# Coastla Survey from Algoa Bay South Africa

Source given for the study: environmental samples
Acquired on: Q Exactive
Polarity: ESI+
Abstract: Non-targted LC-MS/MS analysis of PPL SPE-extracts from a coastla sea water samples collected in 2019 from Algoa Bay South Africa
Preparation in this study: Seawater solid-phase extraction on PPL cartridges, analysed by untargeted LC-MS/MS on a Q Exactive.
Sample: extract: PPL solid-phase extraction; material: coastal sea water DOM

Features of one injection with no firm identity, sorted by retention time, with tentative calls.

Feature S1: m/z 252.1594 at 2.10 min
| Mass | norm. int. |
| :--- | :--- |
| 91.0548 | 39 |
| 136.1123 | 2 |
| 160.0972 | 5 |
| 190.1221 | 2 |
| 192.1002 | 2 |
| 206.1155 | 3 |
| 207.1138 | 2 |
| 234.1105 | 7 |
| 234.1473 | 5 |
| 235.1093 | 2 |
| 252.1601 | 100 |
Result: Ion C14H22NO3+, likely [M+H]+ of C14H21NO3; structure open. This scan alone may not settle the call.
Peak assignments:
  m/z 91.0548 C7H7+
  m/z 136.1123 C9H14N+
  m/z 160.0972 C7H14NO3+ (C7H8 lost)
  m/z 190.1221 C12H16NO+ (C2H6O2 lost)
  m/z 252.1601 precursor

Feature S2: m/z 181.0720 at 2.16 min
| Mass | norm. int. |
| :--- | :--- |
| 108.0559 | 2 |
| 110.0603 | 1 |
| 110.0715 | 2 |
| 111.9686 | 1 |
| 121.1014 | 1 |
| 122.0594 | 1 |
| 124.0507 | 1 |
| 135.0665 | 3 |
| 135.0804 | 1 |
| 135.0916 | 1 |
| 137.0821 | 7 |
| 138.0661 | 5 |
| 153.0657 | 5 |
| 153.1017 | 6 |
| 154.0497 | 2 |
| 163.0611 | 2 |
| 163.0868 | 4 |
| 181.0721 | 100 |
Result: Ion C7H9N4O2+, likely [M+H]+ of C7H8N4O2; structure open.

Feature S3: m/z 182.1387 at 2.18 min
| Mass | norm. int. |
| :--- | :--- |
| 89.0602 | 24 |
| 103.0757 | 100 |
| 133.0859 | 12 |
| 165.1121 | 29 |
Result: [M+NH4]+ of C7H16O4, probably Triethylene glycol monomethyl ether, COCCOCCOCCO.
Peak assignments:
  m/z 89.0602 C4H9O2+ (C3H11NO2 lost)
  m/z 103.0757 C5H11O2+ (piece *CCOCCOC)
  m/z 165.1121 C7H17O4+ (NH3 lost)
Ranked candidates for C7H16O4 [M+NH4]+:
  Triethylene glycol monomethyl ether, COCCOCCOCCO 80%
  none of these 20%

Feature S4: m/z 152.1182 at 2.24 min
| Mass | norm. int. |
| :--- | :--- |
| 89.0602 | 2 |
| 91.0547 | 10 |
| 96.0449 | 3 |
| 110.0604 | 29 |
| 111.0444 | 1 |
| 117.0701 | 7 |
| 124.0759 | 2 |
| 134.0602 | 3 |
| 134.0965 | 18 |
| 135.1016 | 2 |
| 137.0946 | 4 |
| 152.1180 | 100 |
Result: By mass alone: 91.0547 C7H7+. Often a marker: 91.0547 (benzyl or tropylium); isomers are possible. No confident formula. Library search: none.

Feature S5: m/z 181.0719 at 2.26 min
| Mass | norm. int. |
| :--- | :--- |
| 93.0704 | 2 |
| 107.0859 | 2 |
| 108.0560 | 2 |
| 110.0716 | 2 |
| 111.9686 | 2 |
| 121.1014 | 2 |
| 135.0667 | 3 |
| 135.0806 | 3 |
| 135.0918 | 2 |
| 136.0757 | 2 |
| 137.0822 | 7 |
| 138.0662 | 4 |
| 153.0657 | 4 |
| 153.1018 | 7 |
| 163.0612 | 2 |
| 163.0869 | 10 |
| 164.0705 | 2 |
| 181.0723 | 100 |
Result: Ion C7H9N4O2+, likely [M+H]+ of C7H8N4O2; structure open.

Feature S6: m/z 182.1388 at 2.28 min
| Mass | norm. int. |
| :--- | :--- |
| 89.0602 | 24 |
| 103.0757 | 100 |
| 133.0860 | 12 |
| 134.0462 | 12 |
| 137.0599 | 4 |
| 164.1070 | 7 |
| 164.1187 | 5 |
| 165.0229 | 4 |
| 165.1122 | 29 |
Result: [M+NH4]+ of C7H16O4, probably Triethylene glycol monomethyl ether, COCCOCCOCCO. Class: Organooxygen compounds.
Peak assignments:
  m/z 89.0602 C4H9O2+ (C3H11NO2 lost)
  m/z 103.0757 C5H11O2+ (piece *CCOCCOC)
  m/z 165.1122 C7H17O4+ (NH3 lost)
Ranked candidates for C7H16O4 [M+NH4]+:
  Triethylene glycol monomethyl ether, COCCOCCOCCO 79%
  none of these 21%

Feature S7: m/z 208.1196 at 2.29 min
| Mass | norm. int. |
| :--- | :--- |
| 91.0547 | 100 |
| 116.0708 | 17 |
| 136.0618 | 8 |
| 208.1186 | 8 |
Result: By mass alone: 136.0618 C5H6N5+. Formula candidates: C9H14N5O+ 0.64. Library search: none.

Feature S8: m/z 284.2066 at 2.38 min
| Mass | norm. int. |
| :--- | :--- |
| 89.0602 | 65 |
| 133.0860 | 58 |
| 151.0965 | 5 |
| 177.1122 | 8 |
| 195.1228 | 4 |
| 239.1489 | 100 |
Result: [M+NH4]+ of C12H26O6; best candidate, uncertain: 3,6,9,12,15-Pentaoxaheptadecan-1-ol, CCOCCOCCOCCOCCOCCO. Class: Organooxygen compounds.
Peak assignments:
  m/z 89.0602 C4H9O2+
  m/z 151.0965 C6H15O4+
  m/z 195.1228 C8H19O5+ (C4H11NO lost)
  m/z 239.1489 C10H23O6+ (C2H7N lost)
Ranked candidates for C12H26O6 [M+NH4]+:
  3,6,9,12,15-Pentaoxaheptadecan-1-ol, CCOCCOCCOCCOCCOCCO 55%
  none of these 45%

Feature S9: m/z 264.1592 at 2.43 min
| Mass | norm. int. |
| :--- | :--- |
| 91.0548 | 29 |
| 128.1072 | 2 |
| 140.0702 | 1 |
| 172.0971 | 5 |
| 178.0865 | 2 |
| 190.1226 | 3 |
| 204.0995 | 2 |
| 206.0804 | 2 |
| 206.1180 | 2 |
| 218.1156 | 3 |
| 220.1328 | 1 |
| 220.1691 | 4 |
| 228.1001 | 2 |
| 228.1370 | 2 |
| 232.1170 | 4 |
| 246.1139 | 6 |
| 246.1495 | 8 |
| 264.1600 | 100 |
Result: Ion C15H22NO3+, likely [M+H]+ of C15H21NO3; structure open.
Peak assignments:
  m/z 91.0548 C7H7+
  m/z 128.1072 C7H14NO+
  m/z 140.0702 C7H10NO2+
  m/z 172.0971 C8H14NO3+ (C7H8 lost)
  m/z 178.0865 C10H12NO2+ (C5H10O lost)
  m/z 190.1226 C12H16NO+ (C3H6O2 lost)
  m/z 206.0804 C11H12NO3+ (C4H10 lost)
  m/z 206.1180 C12H16NO2+ (C3H6O lost)
  m/z 220.1328 C13H18NO2+ (C2H4O lost)
  m/z 220.1691 C14H22NO+ (CO2 lost)
  m/z 246.1495 C15H20NO2+ (H2O lost)
  m/z 264.1600 precursor

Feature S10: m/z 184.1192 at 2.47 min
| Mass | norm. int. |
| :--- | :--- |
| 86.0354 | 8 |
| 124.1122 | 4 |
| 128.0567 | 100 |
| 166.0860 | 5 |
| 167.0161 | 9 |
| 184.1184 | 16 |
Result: Likely Simazine-2-hydroxy, CCNc1nc(O)nc(NCC)n1 or a close isomer (C7H13N5O, [M+H]+). Class: Triazines. This scan alone may not settle the call.
Ranked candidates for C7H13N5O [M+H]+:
  Simazine-2-hydroxy, CCNc1nc(O)nc(NCC)n1 48%
  none of these 52%

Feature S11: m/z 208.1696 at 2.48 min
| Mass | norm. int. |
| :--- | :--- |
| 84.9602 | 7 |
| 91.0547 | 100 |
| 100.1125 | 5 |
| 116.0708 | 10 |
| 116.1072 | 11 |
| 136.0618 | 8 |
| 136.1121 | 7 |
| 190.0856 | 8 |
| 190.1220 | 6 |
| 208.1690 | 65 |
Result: Ion formula probably C13H22NO+. This scan alone may not settle the call.
Peak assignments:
  m/z 91.0547 C7H7+
  m/z 100.1125 C6H14N+
  m/z 116.1072 C6H14NO+ (C7H8 lost)
  m/z 136.1121 C9H14N+ (C4H8O lost)
  m/z 208.1690 precursor

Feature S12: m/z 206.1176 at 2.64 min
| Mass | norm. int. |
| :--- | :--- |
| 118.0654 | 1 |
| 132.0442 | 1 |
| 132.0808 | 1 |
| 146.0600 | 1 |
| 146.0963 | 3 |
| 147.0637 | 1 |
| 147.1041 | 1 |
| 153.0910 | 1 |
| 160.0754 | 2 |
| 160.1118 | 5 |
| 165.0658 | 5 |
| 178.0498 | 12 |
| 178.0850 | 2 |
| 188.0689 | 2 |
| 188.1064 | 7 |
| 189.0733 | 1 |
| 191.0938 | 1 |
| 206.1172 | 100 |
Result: The ion is C12H16NO2+.

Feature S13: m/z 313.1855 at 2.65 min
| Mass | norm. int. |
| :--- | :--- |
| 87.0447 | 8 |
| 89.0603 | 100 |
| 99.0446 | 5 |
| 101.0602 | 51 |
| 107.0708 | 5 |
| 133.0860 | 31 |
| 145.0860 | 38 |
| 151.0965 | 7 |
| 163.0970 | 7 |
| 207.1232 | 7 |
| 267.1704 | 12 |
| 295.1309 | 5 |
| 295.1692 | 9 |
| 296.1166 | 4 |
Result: By mass alone: 163.0970 C7H15O4+, 151.0965 C6H15O4+, 101.0602 C5H9O2+. No confident formula. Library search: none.

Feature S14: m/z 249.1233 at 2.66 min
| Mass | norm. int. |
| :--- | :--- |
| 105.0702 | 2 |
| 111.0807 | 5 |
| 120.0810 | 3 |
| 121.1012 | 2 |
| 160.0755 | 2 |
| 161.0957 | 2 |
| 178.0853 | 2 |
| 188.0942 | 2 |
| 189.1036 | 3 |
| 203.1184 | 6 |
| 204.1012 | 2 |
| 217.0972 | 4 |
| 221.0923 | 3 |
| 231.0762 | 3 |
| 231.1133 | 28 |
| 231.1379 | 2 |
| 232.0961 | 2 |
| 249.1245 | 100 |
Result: The ion is C13H17N2O3+. This scan alone may not settle the call.
Peak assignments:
  m/z 105.0702 C8H9+
  m/z 111.0807 C7H11O+
  m/z 120.0810 C8H10N+
  m/z 160.0755 C10H10NO+ (C3H7NO2 lost)
  m/z 161.0957 C11H13O+ (C2H4N2O2 lost)
  m/z 203.1184 C12H15N2O+ (CH2O2 lost)
  m/z 204.1012 C12H14NO2+ (CH3NO lost)
  m/z 217.0972 C12H13N2O2+ (CH4O lost)
  m/z 221.0923 C11H13N2O3+ (C2H4 lost)
  m/z 231.1133 C13H15N2O2+ (H2O lost)
  m/z 232.0961 C13H14NO3+ (NH3 lost)
  m/z 249.1245 precursor

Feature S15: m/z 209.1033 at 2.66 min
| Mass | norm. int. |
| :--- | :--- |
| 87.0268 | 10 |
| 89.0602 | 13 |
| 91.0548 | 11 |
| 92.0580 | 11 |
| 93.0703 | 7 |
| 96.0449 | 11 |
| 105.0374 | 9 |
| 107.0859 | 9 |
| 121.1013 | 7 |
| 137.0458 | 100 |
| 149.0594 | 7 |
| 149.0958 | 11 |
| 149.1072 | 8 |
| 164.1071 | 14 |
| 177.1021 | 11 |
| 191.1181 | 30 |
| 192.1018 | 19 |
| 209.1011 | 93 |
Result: Ion formula probably C9H13N4O2+.
Peak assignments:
  m/z 91.0548 C7H7+
  m/z 93.0703 C7H9+
  m/z 96.0449 C5H6NO+
  m/z 137.0458 C5H5N4O+ (C4H8O lost)
  m/z 149.0958 C8H11N3+•
  m/z 209.1011 precursor

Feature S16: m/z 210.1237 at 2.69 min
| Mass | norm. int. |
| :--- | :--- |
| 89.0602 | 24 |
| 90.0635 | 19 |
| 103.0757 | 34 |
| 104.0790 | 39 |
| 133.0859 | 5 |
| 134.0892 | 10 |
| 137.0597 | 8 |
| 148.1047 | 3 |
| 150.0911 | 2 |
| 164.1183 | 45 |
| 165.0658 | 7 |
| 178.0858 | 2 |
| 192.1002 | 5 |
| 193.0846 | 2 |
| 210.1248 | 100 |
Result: Ion formula probably C10H16N3O2+.
Peak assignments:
  m/z 103.0757 C5H11O2+
  m/z 137.0597 C8H9O2+ (C2H7N3 lost)
  m/z 150.0911 C9H12NO+ (CH4N2O lost)
  m/z 164.1183 C9H14N3+ (CH2O2 lost)
  m/z 165.0658 C8H9N2O2+ (C2H7N lost)
  m/z 210.1248 precursor

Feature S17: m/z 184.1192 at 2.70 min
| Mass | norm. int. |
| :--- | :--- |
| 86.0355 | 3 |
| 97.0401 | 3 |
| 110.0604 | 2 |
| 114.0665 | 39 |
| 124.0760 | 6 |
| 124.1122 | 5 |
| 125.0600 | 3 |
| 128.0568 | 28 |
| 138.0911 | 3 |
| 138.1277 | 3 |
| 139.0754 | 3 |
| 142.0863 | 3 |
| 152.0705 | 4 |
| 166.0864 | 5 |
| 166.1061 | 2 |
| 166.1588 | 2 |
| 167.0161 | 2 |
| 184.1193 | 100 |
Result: [M+H]+ of C7H13N5O; best candidate, uncertain: Simazine-2-hydroxy, CCNc1nc(O)nc(NCC)n1. Class: Triazines.
Peak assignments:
  m/z 97.0401 C4H5N2O+ (C3H9N3 lost)
  m/z 114.0665 C4H8N3O+ (C3H6N2 lost)
  m/z 184.1193 precursor
Ranked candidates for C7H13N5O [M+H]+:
  Simazine-2-hydroxy, CCNc1nc(O)nc(NCC)n1 52%
  none of these 48%

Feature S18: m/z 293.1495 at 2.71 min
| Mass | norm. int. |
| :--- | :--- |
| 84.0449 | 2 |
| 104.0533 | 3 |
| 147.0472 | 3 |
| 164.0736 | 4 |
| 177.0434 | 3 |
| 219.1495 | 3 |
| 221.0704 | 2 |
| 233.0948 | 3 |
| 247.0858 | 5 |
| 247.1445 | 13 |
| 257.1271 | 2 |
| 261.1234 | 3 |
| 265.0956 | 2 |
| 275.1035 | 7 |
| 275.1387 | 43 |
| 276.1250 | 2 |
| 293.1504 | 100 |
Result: Ion C15H21N2O4+, likely [M+H]+ of C15H20N2O4; structure open.
Peak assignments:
  m/z 84.0449 C4H6NO+
  m/z 219.1495 C13H19N2O+ (C2H2O3 lost)
  m/z 247.1445 C14H19N2O2+ (CH2O2 lost)
  m/z 261.1234 C14H17N2O3+ (CH4O lost)
  m/z 275.1387 C15H19N2O3+ (H2O lost)
  m/z 293.1504 precursor

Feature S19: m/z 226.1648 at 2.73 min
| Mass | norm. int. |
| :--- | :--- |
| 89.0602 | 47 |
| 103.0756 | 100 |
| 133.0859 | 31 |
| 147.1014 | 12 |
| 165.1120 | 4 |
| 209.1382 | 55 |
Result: [M+NH4]+ of C9H20O5, probably COCCOCCOCCOCCO. Class: Organooxygen compounds.
Peak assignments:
  m/z 89.0602 C4H9O2+
  m/z 103.0756 C5H11O2+ (piece *CCOCCOC)
  m/z 147.1014 C7H15O3+ (piece *CCOCCOCCOC)
  m/z 165.1120 C7H17O4+ (C2H7NO lost)
  m/z 209.1382 C9H21O5+ (NH3 lost)
Ranked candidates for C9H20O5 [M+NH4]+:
  COCCOCCOCCOCCO 81%
  none of these 19%

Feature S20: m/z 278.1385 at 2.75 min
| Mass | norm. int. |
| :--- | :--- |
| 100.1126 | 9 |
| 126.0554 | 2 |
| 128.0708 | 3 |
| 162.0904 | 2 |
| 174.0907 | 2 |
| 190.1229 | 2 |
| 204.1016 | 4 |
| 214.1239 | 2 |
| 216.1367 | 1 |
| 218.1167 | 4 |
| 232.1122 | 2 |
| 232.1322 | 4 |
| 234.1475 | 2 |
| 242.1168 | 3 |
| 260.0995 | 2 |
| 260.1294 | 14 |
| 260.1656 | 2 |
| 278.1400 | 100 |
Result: Ion C15H20NO4+, likely [M+H]+ of C15H19NO4; structure open.

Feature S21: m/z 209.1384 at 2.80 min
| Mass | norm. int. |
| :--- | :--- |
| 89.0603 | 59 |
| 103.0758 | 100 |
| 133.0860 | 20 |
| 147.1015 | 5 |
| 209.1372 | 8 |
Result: [M+H]+ of C9H20O5, probably COCCOCCOCCOCCO. Class: Organooxygen compounds.
Peak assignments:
  m/z 89.0603 C4H9O2+
  m/z 103.0758 C5H11O2+ (piece *CCOCCOC)
  m/z 147.1015 C7H15O3+ (piece *CCOCCOCCOC)
  m/z 209.1372 precursor
Ranked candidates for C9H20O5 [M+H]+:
  COCCOCCOCCOCCO 82%
  none of these 18%

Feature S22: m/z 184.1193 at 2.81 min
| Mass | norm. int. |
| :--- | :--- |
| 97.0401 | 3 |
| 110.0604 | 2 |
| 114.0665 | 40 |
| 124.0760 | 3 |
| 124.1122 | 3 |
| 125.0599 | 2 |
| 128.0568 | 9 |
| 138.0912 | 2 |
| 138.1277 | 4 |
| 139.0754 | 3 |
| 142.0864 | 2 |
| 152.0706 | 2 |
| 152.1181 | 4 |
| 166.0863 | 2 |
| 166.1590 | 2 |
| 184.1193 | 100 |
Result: [M+H]+ of C7H13N5O; best candidate, uncertain: Simazine-2-hydroxy, CCNc1nc(O)nc(NCC)n1. Class: Triazines.
Peak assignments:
  m/z 97.0401 C4H5N2O+ (C3H9N3 lost)
  m/z 114.0665 C4H8N3O+ (C3H6N2 lost)
  m/z 184.1193 precursor
Ranked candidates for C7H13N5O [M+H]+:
  Simazine-2-hydroxy, CCNc1nc(O)nc(NCC)n1 53%
  none of these 47%

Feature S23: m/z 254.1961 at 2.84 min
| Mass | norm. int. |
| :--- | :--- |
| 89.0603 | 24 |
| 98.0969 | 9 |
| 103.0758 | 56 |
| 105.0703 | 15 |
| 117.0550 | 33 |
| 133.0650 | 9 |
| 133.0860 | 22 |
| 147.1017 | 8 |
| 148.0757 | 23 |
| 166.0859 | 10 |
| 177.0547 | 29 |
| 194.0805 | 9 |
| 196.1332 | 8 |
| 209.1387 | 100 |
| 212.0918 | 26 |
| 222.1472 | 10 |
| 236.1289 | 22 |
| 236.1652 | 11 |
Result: Ion C11H28NO5+, likely [M+NH4]+ of C11H24O5; structure open. This scan alone may not settle the call.
Peak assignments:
  m/z 89.0603 C4H9O2+
  m/z 103.0758 C5H11O2+
  m/z 105.0703 C8H9+
  m/z 117.0550 C5H9O3+
  m/z 209.1387 C9H21O5+ (C2H7N lost)

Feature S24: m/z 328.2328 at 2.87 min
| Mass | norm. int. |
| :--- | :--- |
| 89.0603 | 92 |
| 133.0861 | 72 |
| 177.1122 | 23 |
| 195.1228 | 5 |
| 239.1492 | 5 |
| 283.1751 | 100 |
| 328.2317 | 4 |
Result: [M+NH4]+ of C14H30O7; best candidate, uncertain: CCOCCOCCOCCOCCOCCOCCO. Class: Organooxygen compounds.
Peak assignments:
  m/z 89.0603 C4H9O2+
  m/z 177.1122 C8H17O4+
  m/z 195.1228 C8H19O5+
  m/z 239.1492 C10H23O6+ (C4H11NO lost)
  m/z 283.1751 C12H27O7+ (C2H7N lost)
  m/z 328.2317 precursor
Ranked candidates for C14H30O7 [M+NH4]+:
  CCOCCOCCOCCOCCOCCOCCO 63%
  none of these 37%

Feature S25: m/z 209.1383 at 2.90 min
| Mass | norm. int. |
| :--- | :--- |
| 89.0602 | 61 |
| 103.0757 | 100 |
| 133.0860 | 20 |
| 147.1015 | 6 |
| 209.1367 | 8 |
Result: [M+H]+ of C9H20O5, probably COCCOCCOCCOCCO. Class: Organooxygen compounds.
Peak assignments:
  m/z 89.0602 C4H9O2+
  m/z 103.0757 C5H11O2+ (piece *CCOCCOC)
  m/z 147.1015 C7H15O3+ (piece *CCOCCOCCOC)
  m/z 209.1367 precursor
Ranked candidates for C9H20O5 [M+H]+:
  COCCOCCOCCOCCO 82%
  none of these 18%
